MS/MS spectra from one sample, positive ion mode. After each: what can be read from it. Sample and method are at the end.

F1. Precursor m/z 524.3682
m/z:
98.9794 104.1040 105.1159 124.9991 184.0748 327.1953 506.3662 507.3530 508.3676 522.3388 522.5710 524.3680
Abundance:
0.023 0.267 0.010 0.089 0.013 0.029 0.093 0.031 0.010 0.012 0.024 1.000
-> Ion formula C26H55NO7P+; adduct and structure open. Observed at 11.3 min.

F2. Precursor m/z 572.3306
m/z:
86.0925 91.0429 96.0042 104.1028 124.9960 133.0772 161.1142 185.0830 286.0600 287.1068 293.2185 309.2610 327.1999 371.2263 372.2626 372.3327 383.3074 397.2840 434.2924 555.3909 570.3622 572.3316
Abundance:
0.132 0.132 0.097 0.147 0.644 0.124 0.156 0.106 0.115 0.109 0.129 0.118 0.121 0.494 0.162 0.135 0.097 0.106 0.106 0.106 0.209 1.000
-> Tentative composition C29H51NO8P+. Observed at 11.4 min.

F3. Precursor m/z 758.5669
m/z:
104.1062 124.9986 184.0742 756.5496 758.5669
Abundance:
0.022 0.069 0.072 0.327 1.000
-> Ion formula C42H81NO8P+; adduct and structure open. Observed at 11.6 min.

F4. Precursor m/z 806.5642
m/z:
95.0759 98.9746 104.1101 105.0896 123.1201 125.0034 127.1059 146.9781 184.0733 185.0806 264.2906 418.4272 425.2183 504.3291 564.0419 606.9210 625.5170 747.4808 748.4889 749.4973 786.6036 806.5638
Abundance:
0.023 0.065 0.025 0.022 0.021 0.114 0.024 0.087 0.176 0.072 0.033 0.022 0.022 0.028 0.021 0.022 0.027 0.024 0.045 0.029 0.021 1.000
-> C46H81NO8P+; most likely C46H80NO8P as [M+H]+. No structure assigned. Observed at 11.6 min.

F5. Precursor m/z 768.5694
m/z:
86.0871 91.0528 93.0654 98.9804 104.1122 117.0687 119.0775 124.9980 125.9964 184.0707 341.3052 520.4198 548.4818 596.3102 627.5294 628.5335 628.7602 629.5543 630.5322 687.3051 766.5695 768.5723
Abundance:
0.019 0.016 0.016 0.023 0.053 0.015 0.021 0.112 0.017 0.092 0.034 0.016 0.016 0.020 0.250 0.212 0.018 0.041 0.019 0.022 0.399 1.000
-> Tentative composition C40H83NO10P+. Observed at 11.6 min.

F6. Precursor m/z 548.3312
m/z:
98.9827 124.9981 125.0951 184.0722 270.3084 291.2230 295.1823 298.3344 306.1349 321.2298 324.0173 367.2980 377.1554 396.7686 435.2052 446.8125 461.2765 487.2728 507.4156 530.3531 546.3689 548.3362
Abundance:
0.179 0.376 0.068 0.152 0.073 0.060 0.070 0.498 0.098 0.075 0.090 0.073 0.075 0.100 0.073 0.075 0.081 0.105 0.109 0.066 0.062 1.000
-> Tentative composition C27H51NO8P+. Observed at 11.7 min.

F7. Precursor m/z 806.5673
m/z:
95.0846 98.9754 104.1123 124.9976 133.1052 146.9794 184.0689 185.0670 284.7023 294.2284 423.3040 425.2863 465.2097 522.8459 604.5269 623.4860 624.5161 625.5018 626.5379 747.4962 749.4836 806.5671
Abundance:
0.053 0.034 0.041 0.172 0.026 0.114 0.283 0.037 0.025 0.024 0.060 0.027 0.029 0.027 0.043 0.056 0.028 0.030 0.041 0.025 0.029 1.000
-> Tentative composition C46H81NO8P+. Observed at 11.7 min.

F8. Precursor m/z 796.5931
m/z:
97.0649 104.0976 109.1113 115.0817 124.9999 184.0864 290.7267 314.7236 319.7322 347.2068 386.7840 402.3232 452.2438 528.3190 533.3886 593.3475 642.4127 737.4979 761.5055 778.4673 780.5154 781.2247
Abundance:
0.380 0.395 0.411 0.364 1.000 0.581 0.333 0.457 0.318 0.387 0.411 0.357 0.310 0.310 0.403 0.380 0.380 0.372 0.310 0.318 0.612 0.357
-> Low-mass fragments fit 97.0649 C6H9O+. Observed at 11.8 min.

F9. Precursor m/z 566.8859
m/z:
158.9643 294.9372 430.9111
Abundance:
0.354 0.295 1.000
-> Likely inorganic or metal-containing ion. Confidence 0.80. Observed at 12.8 min.

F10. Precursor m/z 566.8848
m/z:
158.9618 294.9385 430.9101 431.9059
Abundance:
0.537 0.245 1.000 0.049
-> Likely inorganic or metal-containing ion. Confidence 0.80. Observed at 12.9 min.

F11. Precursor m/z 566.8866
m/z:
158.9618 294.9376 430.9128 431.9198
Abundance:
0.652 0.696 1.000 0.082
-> Likely inorganic or metal-containing ion. Confidence 0.80. Observed at 13.1 min.

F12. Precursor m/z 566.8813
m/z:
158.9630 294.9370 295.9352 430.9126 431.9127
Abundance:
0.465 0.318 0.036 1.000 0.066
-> Likely inorganic or metal-containing ion. Confidence 0.80. Observed at 13.1 min.

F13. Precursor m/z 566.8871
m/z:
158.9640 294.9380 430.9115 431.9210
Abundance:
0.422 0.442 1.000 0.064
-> Likely inorganic or metal-containing ion. Confidence 0.80. Observed at 13.2 min.

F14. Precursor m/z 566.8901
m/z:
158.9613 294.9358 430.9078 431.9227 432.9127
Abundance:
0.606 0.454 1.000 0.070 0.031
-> Likely inorganic or metal-containing ion. Confidence 0.80. Observed at 13.4 min.

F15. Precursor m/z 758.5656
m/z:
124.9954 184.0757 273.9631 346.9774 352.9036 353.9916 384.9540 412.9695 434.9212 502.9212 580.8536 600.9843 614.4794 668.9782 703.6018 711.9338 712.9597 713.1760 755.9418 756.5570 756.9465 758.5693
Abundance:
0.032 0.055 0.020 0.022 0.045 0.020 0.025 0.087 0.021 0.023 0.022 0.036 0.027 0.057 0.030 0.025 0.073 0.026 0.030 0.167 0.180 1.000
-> Tentative composition C42H81NO8P+. Observed at 15.1 min.

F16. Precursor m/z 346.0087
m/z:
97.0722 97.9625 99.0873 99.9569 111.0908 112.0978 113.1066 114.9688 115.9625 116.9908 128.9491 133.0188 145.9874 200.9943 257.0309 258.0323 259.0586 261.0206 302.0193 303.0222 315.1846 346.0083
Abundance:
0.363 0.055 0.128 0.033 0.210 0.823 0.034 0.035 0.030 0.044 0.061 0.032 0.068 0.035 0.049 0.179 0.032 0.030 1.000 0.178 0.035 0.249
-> Losses from the precursor: CO2 to 302.0193. Low-mass fragments fit 111.0908 C6H11N2+. Observed at 15.2 min.

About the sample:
Organism: Homo sapiens
MS platform: micrOTOF-Q II
Study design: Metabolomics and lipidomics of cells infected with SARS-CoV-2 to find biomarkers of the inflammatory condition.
Method: HPLC-MS, micrOTOF-Q II
Project: Study on the metabolomics and lipidomics approach of cells infected by SARS-CoV-2 virus (Brazil)
Repository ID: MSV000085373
